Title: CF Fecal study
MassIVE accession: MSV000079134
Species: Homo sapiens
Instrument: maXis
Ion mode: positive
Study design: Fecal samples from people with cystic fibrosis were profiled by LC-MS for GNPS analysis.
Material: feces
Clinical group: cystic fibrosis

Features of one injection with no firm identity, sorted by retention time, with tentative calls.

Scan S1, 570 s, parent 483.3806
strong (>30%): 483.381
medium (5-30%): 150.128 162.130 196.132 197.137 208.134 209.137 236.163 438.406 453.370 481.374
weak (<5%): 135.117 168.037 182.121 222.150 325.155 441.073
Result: Mass differences fit CH2O to 453.370. Fragments with one fitting formula: 135.117 C10H15+.

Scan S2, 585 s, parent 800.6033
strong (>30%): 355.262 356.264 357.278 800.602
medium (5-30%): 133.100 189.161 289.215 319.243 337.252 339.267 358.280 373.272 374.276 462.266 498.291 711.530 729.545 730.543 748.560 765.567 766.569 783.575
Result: Likely formula C48H78O8 ([M+NH4]+, ion C48H82NO8+).
Peaks:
  m/z 800.602 precursor
  m/z 783.575 C48H79O8+ (NH3 lost)
  m/z 765.567 C48H77O7+ (H2O + NH3 lost)
  m/z 748.560 C48H76O6+•
  m/z 730.543 C47H72NO5+ (CH10O3 lost)
  m/z 729.545 C48H73O5+ (H9NO3 lost)
  m/z 373.272 C24H37O3+
  m/z 357.278 C24H37O2+
  m/z 355.262 C24H35O2+
  m/z 339.267 C24H35O+
  m/z 337.252 C24H33O+
  m/z 133.100 C10H13+
Structure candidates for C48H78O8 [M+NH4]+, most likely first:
  CC(CCC(=O)O)C1CCC2C3C(O)CC4CC(OC(=O)CCC(C)C5CCC6C7C(O)CC8CC(O)CCC8(C)C7CC(O)C56C)CCC4(C)C3CCC12C (30%)
  CC(CCC(=O)OC1CCC2(C)C(C1)CC(O)C1C2CC(O)C2(C)C(C(C)CCC(=O)O)CCC12)C1CCC2C3C(O)CC4CC(O)CCC4(C)C3CCC12C (19%)
  CC(CCC(=O)OC1CCC2(C)C(C1)CC(O)C1C2CC(O)C2(C)C(C(C)CCC(=O)O)CCC12)C1CCC2C3CCC4CC(O)CCC4(C)C3CC(O)C12C (5%)
  other (46%)

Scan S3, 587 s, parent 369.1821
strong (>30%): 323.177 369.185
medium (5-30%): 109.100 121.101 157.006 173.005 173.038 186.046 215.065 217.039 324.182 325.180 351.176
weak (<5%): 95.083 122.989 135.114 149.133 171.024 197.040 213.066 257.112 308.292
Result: Mass differences fit CH2O2 to 323.177. Fragments with one fitting formula: 149.133 C11H17+, 121.101 C9H13+.

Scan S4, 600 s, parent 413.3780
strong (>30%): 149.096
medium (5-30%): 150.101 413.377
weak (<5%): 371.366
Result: Tentative composition C29H49O+. A better scan would help confirm this.
Peaks:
  m/z 413.377 precursor
  m/z 149.096 C10H13O+

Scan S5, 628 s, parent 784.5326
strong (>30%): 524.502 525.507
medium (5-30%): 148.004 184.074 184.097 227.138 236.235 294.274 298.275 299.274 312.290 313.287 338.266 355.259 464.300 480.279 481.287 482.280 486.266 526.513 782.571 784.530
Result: A weak lead: PI-Cer 33:0;O3, C39H78NO12P, [M+H]+.
Peaks:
  m/z 784.530 precursor
  m/z 524.502 C33H66NO3+
  m/z 312.290 C19H38NO2+
  m/z 299.274 C22H35+
  m/z 298.275 C18H36NO2+
  m/z 184.097 C9H14NO3+
  m/z 184.074 C5H15NO4P+

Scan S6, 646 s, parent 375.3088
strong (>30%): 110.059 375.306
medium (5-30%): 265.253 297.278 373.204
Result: Composition C24H40NO2+; not identified further. The selected precursor is its M+1 isotope peak.

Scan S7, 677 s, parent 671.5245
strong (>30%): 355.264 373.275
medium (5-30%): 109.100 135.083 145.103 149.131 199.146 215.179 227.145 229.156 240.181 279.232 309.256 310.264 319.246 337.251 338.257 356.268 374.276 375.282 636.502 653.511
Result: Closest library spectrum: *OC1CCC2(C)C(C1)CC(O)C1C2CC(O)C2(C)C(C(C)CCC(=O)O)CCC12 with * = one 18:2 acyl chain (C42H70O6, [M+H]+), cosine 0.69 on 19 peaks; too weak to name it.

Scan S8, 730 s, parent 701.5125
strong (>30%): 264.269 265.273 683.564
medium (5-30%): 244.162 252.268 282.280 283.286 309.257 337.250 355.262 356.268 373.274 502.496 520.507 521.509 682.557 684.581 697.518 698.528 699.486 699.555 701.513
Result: Tentative composition C44H70NaO5+. Another ion of the same compound would help confirm this. Some main peaks are unassigned, so the spectrum may be mixed.

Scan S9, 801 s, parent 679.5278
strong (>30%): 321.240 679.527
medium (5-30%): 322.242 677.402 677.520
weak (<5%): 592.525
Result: Tentative composition C42H72NaO5+. Another ion of the same compound would help confirm this.

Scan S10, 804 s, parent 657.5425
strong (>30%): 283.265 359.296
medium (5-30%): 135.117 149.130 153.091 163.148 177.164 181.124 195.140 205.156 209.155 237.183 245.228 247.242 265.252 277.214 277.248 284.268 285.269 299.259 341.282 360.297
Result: Fragments with one fitting formula: 163.148 C12H19+, 153.091 C9H13O2+, 135.117 C10H15+.
